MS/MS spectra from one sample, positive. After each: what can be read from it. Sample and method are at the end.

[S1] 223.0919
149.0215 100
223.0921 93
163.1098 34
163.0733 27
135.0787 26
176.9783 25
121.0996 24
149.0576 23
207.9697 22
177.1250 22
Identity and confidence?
The ion is C10H16NaO4+. Another ion of the same compound would help confirm this. Eluted at 16.4 min.

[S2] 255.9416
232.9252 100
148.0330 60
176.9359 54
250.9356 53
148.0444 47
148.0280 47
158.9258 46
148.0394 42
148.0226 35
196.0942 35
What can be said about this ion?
Reads as inorganic or metal-containing ion. This scan alone may not settle the call. Eluted at 16.4 min.

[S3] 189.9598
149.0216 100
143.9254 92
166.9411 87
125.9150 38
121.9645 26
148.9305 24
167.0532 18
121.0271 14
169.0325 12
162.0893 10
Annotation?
Reads as inorganic or metal-containing ion. Eluted at 16.4 min.

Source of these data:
Acquired on: Orbitrap Fusion
Preparation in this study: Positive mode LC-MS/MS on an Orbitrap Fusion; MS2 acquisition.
Study design: Interlaboratory comparison of LC-MS profiling of marine dissolved organic matter and algal extracts. Samples include algal extract alone, a marine DOM matrix, and mixtures of algal extract with the matrix at different proportions.
This injection: method: positive mode, MS2, Orbitrap Fusion
Title: DOM Interlab-LCMS 2021 - lab20
Keywords: Marine DOM, algal extracts, interlab study
